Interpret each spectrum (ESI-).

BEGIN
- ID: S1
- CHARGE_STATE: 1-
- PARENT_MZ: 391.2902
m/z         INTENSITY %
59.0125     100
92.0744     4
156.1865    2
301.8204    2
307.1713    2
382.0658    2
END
Ranked ion formulas (unconfirmed): C21H43O4S- (score 0.15, explains 46%). It comes off at 397 s. Collision energy 24.

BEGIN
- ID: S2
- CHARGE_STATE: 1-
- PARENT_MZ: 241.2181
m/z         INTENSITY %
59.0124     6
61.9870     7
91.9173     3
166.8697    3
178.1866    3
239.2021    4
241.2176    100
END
Ion formula probably C15H29O2-. This scan alone may not settle the call. It comes off at 398 s. Collision energy 24.

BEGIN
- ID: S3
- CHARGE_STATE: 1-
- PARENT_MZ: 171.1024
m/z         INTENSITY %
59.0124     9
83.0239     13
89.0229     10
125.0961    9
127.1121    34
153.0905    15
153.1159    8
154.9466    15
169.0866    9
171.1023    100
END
Ion formula probably C9H15O3-. This scan alone may not settle the call. The spectrum may be mixed. It comes off at 363 s. Collision energy 24.

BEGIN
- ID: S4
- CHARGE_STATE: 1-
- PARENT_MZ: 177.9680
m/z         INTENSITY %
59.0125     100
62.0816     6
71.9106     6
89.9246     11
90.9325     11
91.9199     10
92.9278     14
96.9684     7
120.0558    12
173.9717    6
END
Reads as inorganic or metal-containing ion. It comes off at 367 s. Collision energy 24.

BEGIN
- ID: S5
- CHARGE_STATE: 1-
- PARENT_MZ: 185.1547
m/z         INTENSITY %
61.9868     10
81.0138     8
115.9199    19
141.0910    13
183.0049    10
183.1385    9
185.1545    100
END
The ion is C11H21O2-. This scan alone may not settle the call. It comes off at 377 s. Collision energy 24.

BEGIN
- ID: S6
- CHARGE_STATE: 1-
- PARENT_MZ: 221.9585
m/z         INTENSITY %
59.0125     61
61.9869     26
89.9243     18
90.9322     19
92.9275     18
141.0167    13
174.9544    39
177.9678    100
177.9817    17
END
Reads as inorganic or metal-containing ion. It comes off at 382 s. Collision energy 24.

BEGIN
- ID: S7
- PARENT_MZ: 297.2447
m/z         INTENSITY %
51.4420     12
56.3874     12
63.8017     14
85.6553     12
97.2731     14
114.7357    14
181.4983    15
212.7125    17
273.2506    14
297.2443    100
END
The ion is C18H33O3-. This scan alone may not settle the call. The spectrum may be mixed. It comes off at 371 s. Collision energy 24.

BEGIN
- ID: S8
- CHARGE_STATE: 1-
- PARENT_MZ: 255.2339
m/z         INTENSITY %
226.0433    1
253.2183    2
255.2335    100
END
The ion is C16H31O2-. This scan alone may not settle the call. It comes off at 389 s. Collision energy 24.

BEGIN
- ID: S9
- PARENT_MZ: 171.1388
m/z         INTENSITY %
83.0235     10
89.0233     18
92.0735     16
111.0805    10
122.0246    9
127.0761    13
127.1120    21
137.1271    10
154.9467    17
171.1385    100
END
The ion is C10H19O2-. This scan alone may not settle the call. The spectrum may be mixed. It comes off at 364 s. Collision energy 24.

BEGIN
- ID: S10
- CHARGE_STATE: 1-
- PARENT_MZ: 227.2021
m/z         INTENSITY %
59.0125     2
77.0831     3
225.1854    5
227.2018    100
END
The ion is C14H27O2-. It comes off at 364 s. Collision energy 24.

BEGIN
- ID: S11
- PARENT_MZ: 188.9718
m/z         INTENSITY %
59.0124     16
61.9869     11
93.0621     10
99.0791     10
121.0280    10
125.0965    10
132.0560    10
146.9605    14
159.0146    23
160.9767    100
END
Mass differences fit CO to 160.9767, C2H2O to 146.9605. It comes off at 390 s. Collision energy 24.

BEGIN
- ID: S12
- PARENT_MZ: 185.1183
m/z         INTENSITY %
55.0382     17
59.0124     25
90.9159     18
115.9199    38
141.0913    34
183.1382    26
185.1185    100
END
Ion formula probably C10H17O3-. This scan alone may not settle the call. The spectrum may be mixed. It comes off at 375 s. Collision energy 24.

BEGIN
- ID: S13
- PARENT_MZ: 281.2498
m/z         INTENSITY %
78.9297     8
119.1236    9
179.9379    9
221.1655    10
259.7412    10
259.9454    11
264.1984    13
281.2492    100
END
Ion formula probably C18H33O2-. This scan alone may not settle the call. It comes off at 373 s. Collision energy 24.

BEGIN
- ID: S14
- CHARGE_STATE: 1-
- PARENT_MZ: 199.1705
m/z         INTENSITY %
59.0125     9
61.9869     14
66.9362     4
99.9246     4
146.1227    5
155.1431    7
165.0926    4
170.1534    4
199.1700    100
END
The ion is C12H23O2-. It comes off at 398 s. Collision energy 24.

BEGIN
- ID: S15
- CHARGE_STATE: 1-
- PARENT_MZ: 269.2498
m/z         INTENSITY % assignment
59.0125     43          C2H3O2-
71.0909     6
92.0730     17
267.2344    12
269.2496    100         C17H33O2- (precursor)
END
Ion formula probably C17H33O2-. The spectrum may be mixed. It comes off at 383 s. Collision energy 24.

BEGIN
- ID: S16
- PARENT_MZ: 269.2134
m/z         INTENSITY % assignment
59.0126     53          C2H3O2-
147.9646    11
174.1023    10
267.2335    24
269.2132    100         C16H29O3- (precursor)
END
Ion formula probably C16H29O3-. This scan alone may not settle the call. The spectrum may be mixed. It comes off at 378 s. Collision energy 24.

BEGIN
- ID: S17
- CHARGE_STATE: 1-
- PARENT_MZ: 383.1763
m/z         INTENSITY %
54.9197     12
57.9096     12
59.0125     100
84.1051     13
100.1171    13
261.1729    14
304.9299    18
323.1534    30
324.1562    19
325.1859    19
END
Mass differences fit C2H4O2 to 323.1534. Ranked ion formulas (unconfirmed): C22H24FN2O3- (score 0.09, explains 56%). It comes off at 375 s. Collision energy 24.

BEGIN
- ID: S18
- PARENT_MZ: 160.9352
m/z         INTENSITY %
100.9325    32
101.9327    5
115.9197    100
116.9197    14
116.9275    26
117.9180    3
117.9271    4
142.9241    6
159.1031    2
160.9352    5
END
Reads as inorganic or metal-containing ion. It comes off at 366 s. Collision energy 24.

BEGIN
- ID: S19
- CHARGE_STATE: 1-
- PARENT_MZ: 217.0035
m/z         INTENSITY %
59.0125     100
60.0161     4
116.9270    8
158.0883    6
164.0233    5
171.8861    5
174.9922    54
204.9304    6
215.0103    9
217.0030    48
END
Mass differences fit C2H2O to 174.9922. Ranked ion formulas (unconfirmed): C4H11O6P2- (score 0.32, explains 48%). It comes off at 361 s. Collision energy 24.

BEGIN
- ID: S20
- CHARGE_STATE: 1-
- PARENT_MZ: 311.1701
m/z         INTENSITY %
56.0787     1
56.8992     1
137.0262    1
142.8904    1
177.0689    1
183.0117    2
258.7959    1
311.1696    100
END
Ion formula probably C17H27O3S-. This scan alone may not settle the call. It comes off at 390 s. Collision energy 24.

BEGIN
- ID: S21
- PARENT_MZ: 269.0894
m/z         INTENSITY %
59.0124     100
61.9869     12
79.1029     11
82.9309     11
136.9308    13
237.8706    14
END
Ranked ion formulas (unconfirmed): C9H17O9- (score 0.08, explains 36%). The spectrum may be mixed. It comes off at 361 s. Collision energy 24.

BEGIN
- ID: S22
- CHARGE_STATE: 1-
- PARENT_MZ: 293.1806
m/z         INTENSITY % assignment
55.9918     3
56.0503     3
58.9262     3
96.9589     10          HO4S- (C14H28 lost)
293.1799    100         C14H29O4S- (precursor)
END
Ion formula probably C14H29O4S-. It comes off at 362 s. Collision energy 24.
Structure candidates for C14H30O4S [M-H]-, most likely first: sodium-tetradecyl-sulfate, CCCCC(CC)CCC(CC(C)C)OS(=O)(=O)O, p=30%; Myristyl sulfate, CCCCCCCCCCCCCCOS(=O)(=O)O, p=3%; not listed, p=67%

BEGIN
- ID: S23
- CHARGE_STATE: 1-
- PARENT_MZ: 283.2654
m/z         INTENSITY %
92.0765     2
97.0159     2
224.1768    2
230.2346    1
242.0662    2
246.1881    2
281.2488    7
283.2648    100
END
Likely formula C18H36O2 ([M-H]-, ion C18H35O2-). It comes off at 371 s. Collision energy 24.

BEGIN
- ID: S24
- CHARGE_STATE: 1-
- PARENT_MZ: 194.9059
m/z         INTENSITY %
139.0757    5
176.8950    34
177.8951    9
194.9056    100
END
Reads as inorganic or metal-containing ion. This scan alone may not settle the call. It comes off at 370 s. Collision energy 24.

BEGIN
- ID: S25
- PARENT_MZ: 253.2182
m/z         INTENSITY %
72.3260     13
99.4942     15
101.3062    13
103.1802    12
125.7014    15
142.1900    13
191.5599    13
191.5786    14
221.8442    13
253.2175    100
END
Ion formula probably C16H29O2-. This scan alone may not settle the call. Much of the strong signal is not assigned to this ion. It comes off at 363 s. Collision energy 24.

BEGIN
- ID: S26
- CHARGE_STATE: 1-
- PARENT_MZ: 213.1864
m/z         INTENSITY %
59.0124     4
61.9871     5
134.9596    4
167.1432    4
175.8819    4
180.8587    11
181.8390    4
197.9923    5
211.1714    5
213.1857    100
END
Ion formula probably C13H25O2-. This scan alone may not settle the call. It comes off at 379 s. Collision energy 24.

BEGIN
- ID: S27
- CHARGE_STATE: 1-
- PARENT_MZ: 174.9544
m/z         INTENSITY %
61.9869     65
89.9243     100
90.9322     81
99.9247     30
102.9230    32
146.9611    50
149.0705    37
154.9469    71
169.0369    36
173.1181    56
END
Reads as inorganic or metal-containing ion. It comes off at 365 s. Collision energy 24.

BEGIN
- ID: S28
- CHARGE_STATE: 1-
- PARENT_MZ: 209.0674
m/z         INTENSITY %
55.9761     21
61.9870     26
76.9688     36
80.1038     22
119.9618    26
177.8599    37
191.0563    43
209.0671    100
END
Reads as inorganic or metal-containing ion. This scan alone may not settle the call. It comes off at 397 s. Collision energy 24.

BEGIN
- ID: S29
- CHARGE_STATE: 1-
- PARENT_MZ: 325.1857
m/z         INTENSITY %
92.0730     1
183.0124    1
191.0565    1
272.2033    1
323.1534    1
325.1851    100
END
Likely formula C18H30O3S ([M-H]-, ion C18H29O3S-). It comes off at 386 s. Collision energy 24.

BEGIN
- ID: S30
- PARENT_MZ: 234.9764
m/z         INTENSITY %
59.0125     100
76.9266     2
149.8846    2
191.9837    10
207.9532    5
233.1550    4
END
Ranked ion formulas (unconfirmed): C6H4ClN2O6- (score 0.42, explains 50%); C4H9ClO7P- (score 0.11, explains 50%). It comes off at 374 s. Collision energy 24.

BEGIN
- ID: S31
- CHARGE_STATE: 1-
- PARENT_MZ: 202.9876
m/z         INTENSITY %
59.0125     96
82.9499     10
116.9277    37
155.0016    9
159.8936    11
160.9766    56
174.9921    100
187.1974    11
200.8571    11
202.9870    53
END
Mass differences fit CO to 174.9921, C2H2O to 160.9766. Ranked ion formulas (unconfirmed): C3H9O6P2- (score 0.69, explains 50%). Assuming C3H9O6P2-: main product ions: 174.9921 C2H9O5P2-, 160.9766 CH7O5P2-, 59.0125 C2H3O2-. It comes off at 383 s. Collision energy 24.

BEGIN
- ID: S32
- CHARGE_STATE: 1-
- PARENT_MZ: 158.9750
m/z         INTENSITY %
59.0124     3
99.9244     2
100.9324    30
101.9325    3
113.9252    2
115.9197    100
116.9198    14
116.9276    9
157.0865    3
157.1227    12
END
Reads as inorganic or metal-containing ion. It comes off at 369 s. Collision energy 24.

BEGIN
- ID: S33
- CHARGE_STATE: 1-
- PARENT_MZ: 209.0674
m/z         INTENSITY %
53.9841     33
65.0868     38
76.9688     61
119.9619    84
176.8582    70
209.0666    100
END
Reads as inorganic or metal-containing ion. This scan alone may not settle the call. It comes off at 359 s. Collision energy 24.

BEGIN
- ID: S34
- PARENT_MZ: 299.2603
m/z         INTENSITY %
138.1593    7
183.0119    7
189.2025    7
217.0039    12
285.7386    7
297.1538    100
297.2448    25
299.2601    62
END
Ion formula probably C18H35O3-. It comes off at 384 s. Collision energy 24.

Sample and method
Organism or sample type: Homo sapiens
Instrument: Thermo Q Exactive Orbitrap
Material: cultured cells
Genotype: IFITM3 overexpression
Strain: K562
Sample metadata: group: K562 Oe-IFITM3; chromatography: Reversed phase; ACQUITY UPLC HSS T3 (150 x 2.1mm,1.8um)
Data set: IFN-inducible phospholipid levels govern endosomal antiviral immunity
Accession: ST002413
